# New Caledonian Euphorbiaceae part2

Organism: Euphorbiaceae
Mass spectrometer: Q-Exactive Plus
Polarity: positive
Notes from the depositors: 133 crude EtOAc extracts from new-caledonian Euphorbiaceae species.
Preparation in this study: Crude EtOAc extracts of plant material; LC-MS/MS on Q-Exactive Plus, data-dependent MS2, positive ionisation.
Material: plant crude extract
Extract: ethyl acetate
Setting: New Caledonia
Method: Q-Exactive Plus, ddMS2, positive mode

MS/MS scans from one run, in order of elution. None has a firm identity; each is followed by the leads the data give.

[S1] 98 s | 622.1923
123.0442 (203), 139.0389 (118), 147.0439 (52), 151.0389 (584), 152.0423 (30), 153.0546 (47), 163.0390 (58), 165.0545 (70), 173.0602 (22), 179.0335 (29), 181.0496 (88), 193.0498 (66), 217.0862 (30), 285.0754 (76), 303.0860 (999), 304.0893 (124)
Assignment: By mass alone: 151.0389 C8H7O3+, 139.0389 C7H7O3+, 123.0442 C7H7O2+.

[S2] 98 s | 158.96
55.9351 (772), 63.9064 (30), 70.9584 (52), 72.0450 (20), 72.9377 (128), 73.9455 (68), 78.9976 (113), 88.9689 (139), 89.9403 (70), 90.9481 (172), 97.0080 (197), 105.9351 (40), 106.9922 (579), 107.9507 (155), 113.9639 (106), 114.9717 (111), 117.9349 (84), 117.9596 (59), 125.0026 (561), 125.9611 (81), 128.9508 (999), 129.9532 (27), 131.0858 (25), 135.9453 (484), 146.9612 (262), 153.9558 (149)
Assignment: Reads as inorganic or metal-containing ion. Confidence 0.80.

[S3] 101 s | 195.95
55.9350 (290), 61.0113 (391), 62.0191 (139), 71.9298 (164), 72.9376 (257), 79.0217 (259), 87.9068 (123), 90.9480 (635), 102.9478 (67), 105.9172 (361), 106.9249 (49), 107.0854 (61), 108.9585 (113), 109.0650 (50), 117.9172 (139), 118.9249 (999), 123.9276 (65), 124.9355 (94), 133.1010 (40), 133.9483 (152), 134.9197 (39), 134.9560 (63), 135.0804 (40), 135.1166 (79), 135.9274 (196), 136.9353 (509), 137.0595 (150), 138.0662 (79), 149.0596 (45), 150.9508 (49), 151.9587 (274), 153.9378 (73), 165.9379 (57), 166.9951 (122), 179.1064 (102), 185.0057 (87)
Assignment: Reads as inorganic or metal-containing ion. Confidence 0.80.

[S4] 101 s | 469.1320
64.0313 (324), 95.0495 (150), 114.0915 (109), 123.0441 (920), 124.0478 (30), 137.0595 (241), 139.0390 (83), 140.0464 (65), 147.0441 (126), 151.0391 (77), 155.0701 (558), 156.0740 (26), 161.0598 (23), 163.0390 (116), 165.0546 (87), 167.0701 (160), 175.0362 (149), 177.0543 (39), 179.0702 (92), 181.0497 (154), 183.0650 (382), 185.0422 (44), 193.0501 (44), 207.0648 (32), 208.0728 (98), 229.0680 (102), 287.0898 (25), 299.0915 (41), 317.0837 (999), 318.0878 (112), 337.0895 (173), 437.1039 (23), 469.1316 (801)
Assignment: By mass alone: 155.0701 C8H11O3+, 139.0390 C7H7O3+, 123.0441 C7H7O2+, 114.0915 C6H12NO+, 95.0495 C6H7O+.

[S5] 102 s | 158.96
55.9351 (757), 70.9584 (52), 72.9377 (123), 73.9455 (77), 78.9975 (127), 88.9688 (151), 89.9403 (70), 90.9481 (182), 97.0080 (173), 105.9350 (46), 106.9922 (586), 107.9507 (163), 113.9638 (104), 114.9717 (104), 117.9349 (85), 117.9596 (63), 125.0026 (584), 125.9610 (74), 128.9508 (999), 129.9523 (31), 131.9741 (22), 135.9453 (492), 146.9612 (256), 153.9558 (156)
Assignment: Reads as inorganic or metal-containing ion. Confidence 0.80.

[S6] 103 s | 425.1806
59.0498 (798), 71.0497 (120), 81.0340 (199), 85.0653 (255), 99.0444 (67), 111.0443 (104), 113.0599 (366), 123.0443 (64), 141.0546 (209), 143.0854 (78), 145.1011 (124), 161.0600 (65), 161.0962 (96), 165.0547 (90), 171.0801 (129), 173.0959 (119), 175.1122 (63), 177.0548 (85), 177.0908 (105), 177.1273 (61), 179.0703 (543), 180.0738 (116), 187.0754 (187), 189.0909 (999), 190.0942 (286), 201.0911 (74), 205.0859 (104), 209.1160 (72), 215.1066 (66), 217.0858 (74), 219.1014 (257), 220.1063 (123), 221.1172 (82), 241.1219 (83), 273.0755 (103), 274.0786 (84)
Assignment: By mass alone: 173.0959 C12H13O+, 145.1011 C11H13+, 143.0854 C11H11+, 141.0546 C7H9O3+, 123.0443 C7H7O2+, 113.0599 C6H9O2+, 111.0443 C6H7O2+, 99.0444 C5H7O2+, 85.0653 C5H9O+, 81.0340 C5H5O+, 71.0497 C4H7O+.

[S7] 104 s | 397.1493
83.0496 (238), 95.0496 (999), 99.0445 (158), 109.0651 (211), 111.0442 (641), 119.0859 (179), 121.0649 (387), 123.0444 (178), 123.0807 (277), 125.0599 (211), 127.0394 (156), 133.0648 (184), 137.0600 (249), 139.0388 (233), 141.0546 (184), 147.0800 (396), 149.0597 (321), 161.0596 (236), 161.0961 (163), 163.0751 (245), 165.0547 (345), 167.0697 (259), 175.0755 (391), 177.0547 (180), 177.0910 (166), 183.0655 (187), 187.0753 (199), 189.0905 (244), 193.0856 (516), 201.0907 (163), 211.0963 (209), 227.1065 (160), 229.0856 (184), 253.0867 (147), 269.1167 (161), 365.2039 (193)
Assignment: By mass alone: 161.0961 C11H13O+, 141.0546 C7H9O3+, 139.0388 C7H7O3+, 137.0600 C8H9O2+, 127.0394 C6H7O3+, 125.0599 C7H9O2+, 123.0807 C8H11O+, 123.0444 C7H7O2+, 121.0649 C8H9O+, 119.0859 C9H11+, 111.0442 C6H7O2+, 109.0651 C7H9O+, 99.0445 C5H7O2+, 95.0496 C6H7O+, 83.0496 C5H7O+.

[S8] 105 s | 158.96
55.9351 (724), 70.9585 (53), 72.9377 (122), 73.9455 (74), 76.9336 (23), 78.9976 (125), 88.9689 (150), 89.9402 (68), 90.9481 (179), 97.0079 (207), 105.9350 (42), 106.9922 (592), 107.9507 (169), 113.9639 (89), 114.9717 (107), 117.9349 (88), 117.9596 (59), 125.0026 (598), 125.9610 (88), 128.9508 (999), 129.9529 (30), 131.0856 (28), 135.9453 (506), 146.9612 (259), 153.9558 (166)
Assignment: Reads as inorganic or metal-containing ion. Confidence 0.80.

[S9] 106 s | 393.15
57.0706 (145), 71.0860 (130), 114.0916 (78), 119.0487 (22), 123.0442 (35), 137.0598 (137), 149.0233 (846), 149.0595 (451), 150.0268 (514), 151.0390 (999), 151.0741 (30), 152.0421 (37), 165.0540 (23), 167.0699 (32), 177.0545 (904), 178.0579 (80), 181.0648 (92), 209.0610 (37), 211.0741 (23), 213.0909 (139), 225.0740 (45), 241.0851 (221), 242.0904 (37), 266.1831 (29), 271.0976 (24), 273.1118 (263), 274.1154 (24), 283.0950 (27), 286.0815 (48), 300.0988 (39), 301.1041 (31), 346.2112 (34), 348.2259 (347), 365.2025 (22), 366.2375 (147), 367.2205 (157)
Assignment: By mass alone: 149.0233 C8H5O3+, 114.0916 C6H12NO+, 71.0860 C5H11+. Often a marker: 149.0233 (phthalate); isomers are possible.

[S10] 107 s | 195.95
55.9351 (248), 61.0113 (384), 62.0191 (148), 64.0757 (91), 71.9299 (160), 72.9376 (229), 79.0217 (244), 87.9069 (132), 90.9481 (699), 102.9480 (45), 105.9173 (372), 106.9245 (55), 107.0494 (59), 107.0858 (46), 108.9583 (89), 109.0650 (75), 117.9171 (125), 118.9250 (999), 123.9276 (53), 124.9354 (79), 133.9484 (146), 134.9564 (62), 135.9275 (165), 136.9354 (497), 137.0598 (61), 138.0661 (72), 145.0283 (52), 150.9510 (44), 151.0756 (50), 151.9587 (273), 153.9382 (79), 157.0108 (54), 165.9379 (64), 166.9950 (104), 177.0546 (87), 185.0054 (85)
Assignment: Reads as inorganic or metal-containing ion. Confidence 0.80.

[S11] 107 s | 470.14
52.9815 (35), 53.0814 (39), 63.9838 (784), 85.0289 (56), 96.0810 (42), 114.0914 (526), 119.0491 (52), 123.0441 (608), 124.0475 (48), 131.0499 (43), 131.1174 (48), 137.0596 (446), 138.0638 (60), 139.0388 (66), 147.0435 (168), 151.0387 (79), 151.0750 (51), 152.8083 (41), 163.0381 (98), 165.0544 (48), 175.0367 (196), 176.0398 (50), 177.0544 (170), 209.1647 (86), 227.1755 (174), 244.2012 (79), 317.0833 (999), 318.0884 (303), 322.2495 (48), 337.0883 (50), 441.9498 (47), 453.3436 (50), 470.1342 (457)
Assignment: By mass alone: 151.0387 C8H7O3+, 139.0388 C7H7O3+, 123.0441 C7H7O2+, 114.0914 C6H12NO+, 85.0289 C4H5O2+.

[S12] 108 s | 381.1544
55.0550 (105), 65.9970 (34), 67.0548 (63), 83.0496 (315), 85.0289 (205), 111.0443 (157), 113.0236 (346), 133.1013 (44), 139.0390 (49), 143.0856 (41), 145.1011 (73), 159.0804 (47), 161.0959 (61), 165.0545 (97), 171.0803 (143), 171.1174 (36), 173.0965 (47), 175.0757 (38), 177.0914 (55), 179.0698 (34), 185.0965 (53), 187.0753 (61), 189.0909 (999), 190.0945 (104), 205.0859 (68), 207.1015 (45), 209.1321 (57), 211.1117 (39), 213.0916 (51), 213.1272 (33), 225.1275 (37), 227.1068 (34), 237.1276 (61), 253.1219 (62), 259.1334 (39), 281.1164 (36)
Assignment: By mass alone: 171.0803 C12H11O+, 161.0959 C11H13O+, 145.1011 C11H13+, 113.0236 C5H5O3+, 111.0443 C6H7O2+, 85.0289 C4H5O2+, 83.0496 C5H7O+, 67.0548 C5H7+.

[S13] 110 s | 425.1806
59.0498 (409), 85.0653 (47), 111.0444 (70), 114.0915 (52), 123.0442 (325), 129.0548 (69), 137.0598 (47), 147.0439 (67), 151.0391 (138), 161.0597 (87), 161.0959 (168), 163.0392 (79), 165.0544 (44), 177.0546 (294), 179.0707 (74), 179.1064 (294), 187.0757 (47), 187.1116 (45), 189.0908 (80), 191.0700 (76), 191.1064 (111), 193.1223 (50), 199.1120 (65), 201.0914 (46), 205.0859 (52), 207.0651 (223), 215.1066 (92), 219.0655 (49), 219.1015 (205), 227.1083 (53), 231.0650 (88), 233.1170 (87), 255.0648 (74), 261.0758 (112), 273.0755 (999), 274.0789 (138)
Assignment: By mass alone: 161.0959 C11H13O+, 129.0548 C6H9O3+, 123.0442 C7H7O2+, 114.0915 C6H12NO+, 111.0444 C6H7O2+.

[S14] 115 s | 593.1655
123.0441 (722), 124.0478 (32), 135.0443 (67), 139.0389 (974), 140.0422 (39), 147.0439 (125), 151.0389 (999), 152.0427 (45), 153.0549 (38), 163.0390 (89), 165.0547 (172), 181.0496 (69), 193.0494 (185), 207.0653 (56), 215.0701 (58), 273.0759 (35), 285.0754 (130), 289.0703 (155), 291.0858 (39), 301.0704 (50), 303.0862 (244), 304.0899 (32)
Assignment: By mass alone: 151.0389 C8H7O3+, 139.0389 C7H7O3+, 123.0441 C7H7O2+.

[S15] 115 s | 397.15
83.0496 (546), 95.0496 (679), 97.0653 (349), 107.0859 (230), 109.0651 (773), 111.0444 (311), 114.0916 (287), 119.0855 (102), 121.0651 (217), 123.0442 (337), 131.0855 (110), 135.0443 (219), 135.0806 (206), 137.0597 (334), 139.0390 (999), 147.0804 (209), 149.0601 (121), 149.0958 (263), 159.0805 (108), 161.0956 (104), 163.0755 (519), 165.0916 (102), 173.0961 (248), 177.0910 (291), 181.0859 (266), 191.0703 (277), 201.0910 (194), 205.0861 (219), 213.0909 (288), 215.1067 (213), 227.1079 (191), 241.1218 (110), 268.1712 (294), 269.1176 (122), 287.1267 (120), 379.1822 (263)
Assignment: By mass alone: 165.0916 C10H13O2+, 147.0804 C10H11O+, 139.0390 C7H7O3+, 135.0806 C9H11O+, 131.0855 C10H11+, 123.0442 C7H7O2+, 121.0651 C8H9O+, 119.0855 C9H11+, 114.0916 C6H12NO+, 111.0444 C6H7O2+, 109.0651 C7H9O+, 107.0859 C8H11+, 97.0653 C6H9O+, 95.0496 C6H7O+, 83.0496 C5H7O+.
